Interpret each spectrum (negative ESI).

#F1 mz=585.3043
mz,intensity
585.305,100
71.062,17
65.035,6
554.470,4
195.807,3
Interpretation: Ion formula probably C26H50O12P-. A better scan would help confirm this. tR 2.6 min. Collision energy 21.5.

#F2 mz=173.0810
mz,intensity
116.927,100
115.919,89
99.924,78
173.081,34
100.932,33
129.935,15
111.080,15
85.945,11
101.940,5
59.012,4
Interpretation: Reads as inorganic or metal-containing ion. Estimated probability 0.80. tR 2.6 min. Collision energy 21.5.

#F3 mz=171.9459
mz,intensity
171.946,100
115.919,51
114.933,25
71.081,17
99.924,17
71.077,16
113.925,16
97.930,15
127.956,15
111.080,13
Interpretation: Reads as inorganic or metal-containing ion. Estimated probability 0.80. tR 2.6 min. Collision energy 21.5.

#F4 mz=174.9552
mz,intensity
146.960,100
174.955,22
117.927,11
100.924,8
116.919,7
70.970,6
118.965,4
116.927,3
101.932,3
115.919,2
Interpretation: Reads as inorganic or metal-containing ion. Estimated probability 0.80. tR 2.7 min. Collision energy 21.5.

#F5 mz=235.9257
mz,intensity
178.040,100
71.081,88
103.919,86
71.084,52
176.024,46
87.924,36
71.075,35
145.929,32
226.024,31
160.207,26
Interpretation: Reads as inorganic or metal-containing ion. A better scan would help confirm this. Estimated probability 0.78. tR 2.7 min. Collision energy 21.5.

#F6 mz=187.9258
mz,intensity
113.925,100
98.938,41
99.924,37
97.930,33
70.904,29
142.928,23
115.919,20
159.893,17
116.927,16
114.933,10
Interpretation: Reads as inorganic or metal-containing ion. Estimated probability 0.80. tR 2.7 min. Collision energy 21.5.

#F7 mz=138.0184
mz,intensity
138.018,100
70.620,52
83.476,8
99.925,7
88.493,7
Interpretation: Reads as inorganic or metal-containing ion. A better scan would help confirm this. Estimated probability 0.78. tR 2.7 min. Collision energy 21.5.

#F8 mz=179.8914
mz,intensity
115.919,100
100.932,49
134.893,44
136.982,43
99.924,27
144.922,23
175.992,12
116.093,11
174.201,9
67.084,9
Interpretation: Reads as inorganic or metal-containing ion. Estimated probability 0.80. tR 2.7 min. Collision energy 21.5.

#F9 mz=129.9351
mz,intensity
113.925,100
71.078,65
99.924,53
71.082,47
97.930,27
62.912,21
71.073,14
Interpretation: Reads as inorganic or metal-containing ion. A better scan would help confirm this. Estimated probability 0.78. tR 2.7 min. Collision energy 21.5.

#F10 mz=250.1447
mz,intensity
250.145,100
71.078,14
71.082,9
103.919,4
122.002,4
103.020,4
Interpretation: Reads as inorganic or metal-containing ion. A better scan would help confirm this. Estimated probability 0.78. tR 2.7 min. Collision energy 21.5.

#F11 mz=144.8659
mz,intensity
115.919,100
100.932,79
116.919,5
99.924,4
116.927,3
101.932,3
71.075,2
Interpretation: Reads as inorganic or metal-containing ion. Estimated probability 0.80. The spectrum may be mixed. tR 2.7 min. Collision energy 21.5.

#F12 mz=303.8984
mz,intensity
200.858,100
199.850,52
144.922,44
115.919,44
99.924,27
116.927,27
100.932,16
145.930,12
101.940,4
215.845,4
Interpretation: Reads as inorganic or metal-containing ion. Estimated probability 0.80. tR 2.7 min. Collision energy 21.5.

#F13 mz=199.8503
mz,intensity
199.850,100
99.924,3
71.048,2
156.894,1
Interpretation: Reads as inorganic or metal-containing ion. A better scan would help confirm this. Estimated probability 0.78. tR 2.7 min. Collision energy 21.5.

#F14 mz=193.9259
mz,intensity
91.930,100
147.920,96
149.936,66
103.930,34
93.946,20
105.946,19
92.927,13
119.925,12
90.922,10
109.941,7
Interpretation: Reads as inorganic or metal-containing ion. Estimated probability 0.80. tR 2.7 min. Collision energy 21.5.

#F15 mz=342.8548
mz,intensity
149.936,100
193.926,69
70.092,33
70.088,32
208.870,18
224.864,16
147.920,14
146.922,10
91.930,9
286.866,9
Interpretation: Reads as inorganic or metal-containing ion. Estimated probability 0.80. tR 2.8 min. Collision energy 21.5.

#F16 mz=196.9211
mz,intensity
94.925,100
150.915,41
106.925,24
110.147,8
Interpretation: Reads as inorganic or metal-containing ion. A better scan would help confirm this. Estimated probability 0.78. tR 2.8 min. Collision energy 21.5.

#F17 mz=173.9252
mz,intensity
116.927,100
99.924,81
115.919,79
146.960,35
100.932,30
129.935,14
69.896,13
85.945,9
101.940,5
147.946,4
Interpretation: Reads as inorganic or metal-containing ion. Estimated probability 0.80. tR 2.8 min. Collision energy 21.5.

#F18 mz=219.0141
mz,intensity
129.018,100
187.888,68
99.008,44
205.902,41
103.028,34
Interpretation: Ion formula C7H7O8-; adduct and structure open. A better scan would help confirm this. tR 2.8 min. Collision energy 21.5.

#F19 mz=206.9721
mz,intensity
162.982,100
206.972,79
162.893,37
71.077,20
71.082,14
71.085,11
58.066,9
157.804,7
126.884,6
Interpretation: Reads as inorganic or metal-containing ion. Estimated probability 0.80. tR 2.8 min. Collision energy 21.5.

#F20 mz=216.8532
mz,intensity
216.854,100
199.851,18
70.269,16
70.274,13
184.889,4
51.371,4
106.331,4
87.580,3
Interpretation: Reads as inorganic or metal-containing ion. A better scan would help confirm this. Estimated probability 0.78. tR 2.8 min. Collision energy 21.5.

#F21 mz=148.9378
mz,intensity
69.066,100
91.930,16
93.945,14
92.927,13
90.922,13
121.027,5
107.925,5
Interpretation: Reads as inorganic or metal-containing ion. Estimated probability 0.80. The spectrum may be mixed. tR 2.8 min. Collision energy 21.5.

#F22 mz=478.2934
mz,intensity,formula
281.248,100,C18H33O2- (C5H12NO5P lost)
478.295,66,C23H45NO7P- (precursor)
71.080,24,
71.083,17,
281.220,11,
71.074,7,
402.229,7,
165.134,7,
177.129,6,C12H17O-
171.949,6,
Interpretation: A weak lead: LPE 18:1, C23H46NO7P, [M-H]-. A better scan would help confirm this. Estimated probability 0.52. tR 2.8 min. Collision energy 21.5.

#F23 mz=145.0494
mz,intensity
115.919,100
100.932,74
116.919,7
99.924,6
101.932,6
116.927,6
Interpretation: Reads as inorganic or metal-containing ion. Estimated probability 0.80. The spectrum may be mixed. tR 2.8 min. Collision energy 21.5.

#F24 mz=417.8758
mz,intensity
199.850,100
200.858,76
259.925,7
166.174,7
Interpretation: Reads as inorganic or metal-containing ion. Estimated probability 0.65. tR 2.8 min. Collision energy 21.5.

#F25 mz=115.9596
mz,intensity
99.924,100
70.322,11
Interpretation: Reads as inorganic or metal-containing ion. A better scan would help confirm this. Estimated probability 0.78. The spectrum may be mixed. tR 2.8 min. Collision energy 21.5.

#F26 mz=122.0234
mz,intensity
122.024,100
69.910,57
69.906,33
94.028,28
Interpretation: Reads as inorganic or metal-containing ion. Estimated probability 0.80. tR 2.8 min. Collision energy 21.5.

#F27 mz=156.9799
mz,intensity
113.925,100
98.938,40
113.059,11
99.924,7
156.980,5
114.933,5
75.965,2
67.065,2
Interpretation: Reads as inorganic or metal-containing ion. Estimated probability 0.80. tR 2.8 min. Collision energy 21.5.

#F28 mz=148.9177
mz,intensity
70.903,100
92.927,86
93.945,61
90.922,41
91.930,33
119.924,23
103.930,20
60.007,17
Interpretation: Reads as inorganic or metal-containing ion. Estimated probability 0.80. tR 2.8 min. Collision energy 21.5.

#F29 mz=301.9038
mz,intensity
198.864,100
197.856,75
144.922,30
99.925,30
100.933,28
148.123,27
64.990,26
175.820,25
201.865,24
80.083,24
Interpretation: Reads as inorganic or metal-containing ion. Estimated probability 0.80. tR 2.8 min. Collision energy 21.5.

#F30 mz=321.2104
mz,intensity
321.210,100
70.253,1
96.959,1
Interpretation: Ion formula probably C16H33O4S-. A better scan would help confirm this. tR 2.8 min. Collision energy 21.5.

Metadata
Sample origin: Solanum lycopersicum
MS platform: Thermo Q Exactive Plus Orbitrap
Study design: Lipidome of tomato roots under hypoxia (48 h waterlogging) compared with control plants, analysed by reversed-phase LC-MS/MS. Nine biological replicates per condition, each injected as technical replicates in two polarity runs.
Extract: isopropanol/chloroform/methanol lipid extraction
Method: C30 reversed phase, negative mode
Strain: Moneymaker
Material: roots
Treatment: control (no waterlogging)
Data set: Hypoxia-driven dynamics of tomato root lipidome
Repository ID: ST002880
